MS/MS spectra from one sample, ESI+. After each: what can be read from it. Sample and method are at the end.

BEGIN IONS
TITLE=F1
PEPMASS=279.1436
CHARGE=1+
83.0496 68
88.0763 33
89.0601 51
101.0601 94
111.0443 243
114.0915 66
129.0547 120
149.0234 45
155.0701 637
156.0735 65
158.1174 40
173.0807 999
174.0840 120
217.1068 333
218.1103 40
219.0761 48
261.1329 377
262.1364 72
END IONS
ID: Mass differences fit H2O to 261.1329. Assigned ions: 261.1329 C12H21O6+, 217.1068 C10H17O5+. Tentatively O=C(CCCCC(=O)OCCOCCO)OCCO or a related isomer (C12H22O7, [M+H]+). (p = 0.52). Retention 2.1 min.
Possible structures for C12H22O7 [M+H]+ (probability): O=C(CCCCC(=O)OCCOCCO)OCCO (27%); 6-[2-[2-(2-hydroxyethoxy)ethoxy]ethoxy]-6-oxohexanoic acid, O=C(O)CCCCC(=O)OCCOCCOCCO (3%); something else (70%)

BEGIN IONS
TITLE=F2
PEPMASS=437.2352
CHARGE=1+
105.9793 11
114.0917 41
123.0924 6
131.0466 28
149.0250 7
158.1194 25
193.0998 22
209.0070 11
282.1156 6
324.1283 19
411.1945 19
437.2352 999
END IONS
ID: Ion formula C18H38NaO10+; adduct and structure open. Another ion of the same compound would help confirm this. Retention 2.2 min.

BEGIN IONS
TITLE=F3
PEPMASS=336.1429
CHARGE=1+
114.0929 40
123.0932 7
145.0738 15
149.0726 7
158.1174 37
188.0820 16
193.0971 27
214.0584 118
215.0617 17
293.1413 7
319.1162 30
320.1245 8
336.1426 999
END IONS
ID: Mass differences fit NH3 to 319.1162. Peaks explained: 319.1162 C16H16N4NaO2+, 214.0584 C9H9N3NaO2+, 158.1174 C8H16NO2+, 149.0726 C8H9N2O+, 123.0932 C7H11N2+, 114.0929 C6H12NO+. Ion C16H19N5NaO2+, likely [M+Na]+ of C16H19N5O2; structure open. (p = 0.89). Retention 2.2 min.

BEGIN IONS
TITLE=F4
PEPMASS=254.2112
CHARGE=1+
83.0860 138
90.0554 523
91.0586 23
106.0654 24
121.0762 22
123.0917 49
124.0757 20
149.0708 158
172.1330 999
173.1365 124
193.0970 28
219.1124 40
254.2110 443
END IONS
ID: Ion formula C15H28NO2+; adduct and structure open. This scan alone may not settle the call. (p = 0.92). Retention 2.3 min.

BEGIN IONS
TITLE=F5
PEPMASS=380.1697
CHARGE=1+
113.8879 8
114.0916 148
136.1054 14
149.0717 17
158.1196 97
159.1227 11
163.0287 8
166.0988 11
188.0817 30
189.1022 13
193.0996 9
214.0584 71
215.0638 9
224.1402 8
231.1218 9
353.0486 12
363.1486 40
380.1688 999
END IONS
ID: Main product ions: 231.1218 C10H16N4NaO+, 214.0584 C9H9N3NaO2+, 166.0988 C8H12N3O+, 158.1196 C8H16NO2+, 149.0717 C8H9N2O+, 114.0916 C6H12NO+. Ion formula probably C18H23N5NaO3+. (p = 0.67). Retention 2.2 min.

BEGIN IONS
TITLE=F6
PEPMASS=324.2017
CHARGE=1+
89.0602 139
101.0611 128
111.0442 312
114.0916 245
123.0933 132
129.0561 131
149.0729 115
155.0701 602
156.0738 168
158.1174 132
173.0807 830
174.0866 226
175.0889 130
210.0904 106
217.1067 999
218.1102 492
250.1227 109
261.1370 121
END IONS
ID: Assigned ions: 158.1174 C8H16NO2+, 129.0561 C6H9O3+, 111.0442 C6H7O2+, 89.0602 C4H9O2+. Ion formula C14H30NO7+; adduct and structure open. (p = 0.97). Retention 2.2 min.

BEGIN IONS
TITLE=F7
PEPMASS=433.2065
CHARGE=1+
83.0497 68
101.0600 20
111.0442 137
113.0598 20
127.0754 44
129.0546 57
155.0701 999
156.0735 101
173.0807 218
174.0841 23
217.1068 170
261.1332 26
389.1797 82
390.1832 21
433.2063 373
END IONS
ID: Fragment formulas: 217.1068 C10H17O5+, 111.0442 C6H7O2+. [M+H]+ of C20H32O10; best candidate, uncertain: 1,4,7,14,17,20-hexaoxacyclohexacosane-8,13,21,26-tetrone, O=C1CCCCC(=O)OCCOCCOC(=O)CCCCC(=O)OCCOCCO1. (p = 0.67). Retention 2.0 min.
Possible structures for C20H32O10 [M+H]+ (probability): 1,4,7,14,17,20-hexaoxacyclohexacosane-8,13,21,26-tetrone, O=C1CCCCC(=O)OCCOCCOC(=O)CCCCC(=O)OCCOCCO1 (67%); something else (33%)

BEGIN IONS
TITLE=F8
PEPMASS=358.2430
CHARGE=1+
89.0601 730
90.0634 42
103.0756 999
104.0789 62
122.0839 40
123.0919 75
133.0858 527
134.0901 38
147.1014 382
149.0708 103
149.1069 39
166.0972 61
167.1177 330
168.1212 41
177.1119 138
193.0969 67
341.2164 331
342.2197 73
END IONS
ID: Mass differences fit NH3 to 341.2164. Main product ions: 103.0756 C5H11O2+, 89.0601 C4H9O2+. Likely COCCOCCOCCOCCOCCOCCOCCO (C15H32O8, [M+NH4]+). Likely class: Organooxygen compounds. (p = 0.75). Retention 2.2 min.
Possible structures for C15H32O8 [M+NH4]+ (probability): COCCOCCOCCOCCOCCOCCOCCO (75%); something else (25%)

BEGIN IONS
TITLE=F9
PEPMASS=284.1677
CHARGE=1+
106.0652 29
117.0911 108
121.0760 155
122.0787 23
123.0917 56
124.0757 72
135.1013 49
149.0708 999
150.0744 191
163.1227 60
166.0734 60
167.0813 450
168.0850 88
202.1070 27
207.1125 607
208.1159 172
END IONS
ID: Ion formula probably C14H23N2O4+. The selected precursor is its M+1 isotope peak. (p = 0.59). Retention 2.2 min.

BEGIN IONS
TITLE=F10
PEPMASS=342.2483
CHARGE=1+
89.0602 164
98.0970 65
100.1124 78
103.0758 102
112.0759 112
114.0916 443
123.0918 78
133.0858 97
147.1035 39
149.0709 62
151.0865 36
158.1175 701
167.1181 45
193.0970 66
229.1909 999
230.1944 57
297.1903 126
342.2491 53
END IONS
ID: Mass differences fit C2H7N to 297.1903. Ion formula probably C15H36NO7+. This scan alone may not settle the call. (p = 0.72). Retention 2.0 min.

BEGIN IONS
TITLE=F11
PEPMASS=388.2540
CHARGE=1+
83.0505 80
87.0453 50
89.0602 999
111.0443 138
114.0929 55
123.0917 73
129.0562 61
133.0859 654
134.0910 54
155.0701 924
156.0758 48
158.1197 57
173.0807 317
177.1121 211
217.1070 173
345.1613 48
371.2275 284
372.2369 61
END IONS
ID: Mass differences fit NH3 to 371.2275. [M+NH4]+ of C16H34O9; best candidate, uncertain: Octaethylene glycol, OCCOCCOCCOCCOCCOCCOCCOCCO. Likely class: Organooxygen compounds. (p = 0.54). Retention 2.0 min.
Possible structures for C16H34O9 [M+NH4]+ (probability): Octaethylene glycol, OCCOCCOCCOCCOCCOCCOCCOCCO (54%); something else (46%)

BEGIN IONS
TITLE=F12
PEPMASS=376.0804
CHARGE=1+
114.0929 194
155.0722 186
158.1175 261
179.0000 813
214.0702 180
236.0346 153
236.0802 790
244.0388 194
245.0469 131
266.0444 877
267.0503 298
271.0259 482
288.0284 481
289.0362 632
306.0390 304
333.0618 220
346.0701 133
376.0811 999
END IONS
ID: Mass differences fit CH2O to 346.0701, C5H8O4 to 244.0388. Formula candidates: C13H18N3O8S+, score 0.45. Retention 2.3 min.

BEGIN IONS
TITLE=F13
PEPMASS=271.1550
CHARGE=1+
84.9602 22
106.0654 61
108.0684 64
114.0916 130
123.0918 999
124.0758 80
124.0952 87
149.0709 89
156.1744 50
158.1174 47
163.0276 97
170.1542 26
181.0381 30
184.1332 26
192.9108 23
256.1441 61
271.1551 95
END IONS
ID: Assigned ions: 149.0709 C8H9N2O+, 124.0758 C7H10NO+, 123.0918 C7H11N2+, 114.0916 C6H12NO+. Ion formula probably C15H19N4O+. (p = 0.54). Retention 2.1 min.
Possible structures for C15H18N4O [M+H]+ (probability): 1,3-bis(5-amino-2-methylphenyl)urea, Cc1ccc(N)cc1NC(=O)Nc1cc(N)ccc1C (23%); 1,3-bis(3-amino-4-methylphenyl)urea, Cc1ccc(NC(=O)Nc2ccc(C)c(N)c2)cc1N (7%); something else (70%)

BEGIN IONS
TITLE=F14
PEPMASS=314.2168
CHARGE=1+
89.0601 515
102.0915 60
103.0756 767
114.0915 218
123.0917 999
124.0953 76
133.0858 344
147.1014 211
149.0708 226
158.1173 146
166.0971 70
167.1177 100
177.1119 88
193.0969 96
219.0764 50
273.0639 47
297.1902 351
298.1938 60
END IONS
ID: Mass differences fit NH3 to 297.1902. Ion formula C13H32NO7+; adduct and structure open. (p = 1.00). Retention 1.9 min.

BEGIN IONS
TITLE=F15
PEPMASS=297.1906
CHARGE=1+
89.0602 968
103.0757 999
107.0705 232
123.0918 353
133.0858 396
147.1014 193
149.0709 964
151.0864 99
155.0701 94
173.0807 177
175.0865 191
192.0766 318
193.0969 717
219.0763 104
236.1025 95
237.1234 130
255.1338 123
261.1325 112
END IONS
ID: Tentatively hexaethylene glycol monomethyl ether, COCCOCCOCCOCCOCCOCCO or a related isomer (C13H28O7, [M+H]+). Much of the strong signal is not assigned to this ion. Retention 2.0 min.

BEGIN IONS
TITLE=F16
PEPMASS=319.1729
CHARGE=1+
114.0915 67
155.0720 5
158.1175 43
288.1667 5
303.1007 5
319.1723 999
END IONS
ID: Ion formula C13H28NaO7+; adduct and structure open. Another ion of the same compound would help confirm this. Retention 2.0 min.

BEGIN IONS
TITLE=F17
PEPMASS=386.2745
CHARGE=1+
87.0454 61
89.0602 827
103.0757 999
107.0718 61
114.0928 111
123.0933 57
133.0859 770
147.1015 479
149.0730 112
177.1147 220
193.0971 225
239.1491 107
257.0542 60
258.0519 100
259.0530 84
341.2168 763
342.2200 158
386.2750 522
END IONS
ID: Mass differences fit C2H7N to 341.2168. Main product ions: 103.0757 C5H11O2+, 89.0602 C4H9O2+. Ion formula probably C17H40NO8+. (p = 0.59). Retention 2.3 min.

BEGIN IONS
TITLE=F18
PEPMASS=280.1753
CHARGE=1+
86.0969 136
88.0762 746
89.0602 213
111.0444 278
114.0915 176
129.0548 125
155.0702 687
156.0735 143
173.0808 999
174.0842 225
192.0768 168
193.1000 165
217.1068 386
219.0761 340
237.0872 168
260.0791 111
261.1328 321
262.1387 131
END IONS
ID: Ion formula probably C12H26NO6+. This scan alone may not settle the call. Much of the strong signal is not assigned to this ion. Retention 1.9 min.

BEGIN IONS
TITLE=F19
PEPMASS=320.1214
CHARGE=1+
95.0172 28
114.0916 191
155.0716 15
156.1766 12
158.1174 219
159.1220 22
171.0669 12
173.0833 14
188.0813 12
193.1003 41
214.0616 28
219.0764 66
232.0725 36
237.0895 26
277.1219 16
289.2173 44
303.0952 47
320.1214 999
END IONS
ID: Mass differences fit NH3 to 303.0952. Peaks explained: 303.0952 C13H16N2NaO5+, 158.1174 C8H16NO2+, 114.0916 C6H12NO+. Ion C13H19N3NaO5+, likely [M+Na]+ of C13H19N3O5; structure open. (p = 0.73). Retention 2.2 min.

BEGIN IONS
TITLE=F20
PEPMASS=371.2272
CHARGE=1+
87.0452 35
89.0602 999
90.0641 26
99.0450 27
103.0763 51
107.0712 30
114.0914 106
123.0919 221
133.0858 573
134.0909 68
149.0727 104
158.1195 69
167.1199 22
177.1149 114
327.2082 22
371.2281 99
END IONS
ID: Tentatively Octaethylene glycol, OCCOCCOCCOCCOCCOCCOCCOCCO or a related isomer (C16H34O9, [M+H]+). Another ion of the same compound would help confirm this. (p = 0.52). Retention 2.0 min.

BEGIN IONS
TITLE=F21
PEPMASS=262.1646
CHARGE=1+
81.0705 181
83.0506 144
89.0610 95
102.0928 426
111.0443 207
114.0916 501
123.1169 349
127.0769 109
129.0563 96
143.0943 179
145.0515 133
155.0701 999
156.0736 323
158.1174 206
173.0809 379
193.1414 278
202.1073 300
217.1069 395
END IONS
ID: Mass differences fit C2H7N to 217.1069. Ion C12H24NO5+, likely [M+H]+ of C12H23NO5; structure open. This scan alone may not settle the call. (p = 0.80). Retention 2.3 min.

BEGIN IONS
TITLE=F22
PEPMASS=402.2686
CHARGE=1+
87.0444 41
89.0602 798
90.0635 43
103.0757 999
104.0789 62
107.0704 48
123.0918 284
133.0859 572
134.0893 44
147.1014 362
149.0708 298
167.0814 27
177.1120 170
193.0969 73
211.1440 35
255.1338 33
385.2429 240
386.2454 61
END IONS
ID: Mass differences fit NH3 to 385.2429. Main product ions: 103.0757 C5H11O2+, 89.0602 C4H9O2+. Likely COCCOCCOCCOCCOCCOCCOCCOCCO (C17H36O9, [M+NH4]+). Likely class: Organooxygen compounds. (p = 0.76). Retention 2.3 min.
Possible structures for C17H36O9 [M+NH4]+ (probability): COCCOCCOCCOCCOCCOCCOCCOCCO (76%); something else (24%)

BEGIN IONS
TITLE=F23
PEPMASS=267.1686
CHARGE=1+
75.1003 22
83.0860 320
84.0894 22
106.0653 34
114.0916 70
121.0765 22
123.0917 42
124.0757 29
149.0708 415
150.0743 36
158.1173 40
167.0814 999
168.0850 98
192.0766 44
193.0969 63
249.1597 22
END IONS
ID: Main product ions: 167.0814 C8H11N2O2+, 149.0708 C8H9N2O+, 83.0860 C6H11+. Ion formula probably C14H23N2O3+. (p = 0.86). Retention 1.9 min.

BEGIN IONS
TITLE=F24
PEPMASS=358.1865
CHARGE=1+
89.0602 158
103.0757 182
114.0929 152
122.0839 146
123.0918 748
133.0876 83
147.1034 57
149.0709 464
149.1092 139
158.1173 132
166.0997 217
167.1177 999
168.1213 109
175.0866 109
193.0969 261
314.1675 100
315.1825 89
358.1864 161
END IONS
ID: Fragment formulas: 193.0969 C10H13N2O2+, 167.1177 C9H15N2O+, 149.0709 C8H9N2O+, 123.0918 C7H11N2+, 114.0929 C6H12NO+, 103.0757 C5H11O2+. Ion C18H24N5O3+, likely [M+H]+ of C18H23N5O3; structure open. (p = 0.86). Retention 2.1 min.

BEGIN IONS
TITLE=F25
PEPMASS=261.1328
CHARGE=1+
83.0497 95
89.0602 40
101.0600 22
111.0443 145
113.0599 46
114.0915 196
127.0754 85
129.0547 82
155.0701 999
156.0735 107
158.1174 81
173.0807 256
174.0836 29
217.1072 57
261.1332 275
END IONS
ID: Reads as magnesium adduct ion (MgC12H19N3O2+). (p = 0.65). Retention 1.9 min.

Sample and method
Source: Homo sapiens
Mass spectrometer: Q Exactive
Preparation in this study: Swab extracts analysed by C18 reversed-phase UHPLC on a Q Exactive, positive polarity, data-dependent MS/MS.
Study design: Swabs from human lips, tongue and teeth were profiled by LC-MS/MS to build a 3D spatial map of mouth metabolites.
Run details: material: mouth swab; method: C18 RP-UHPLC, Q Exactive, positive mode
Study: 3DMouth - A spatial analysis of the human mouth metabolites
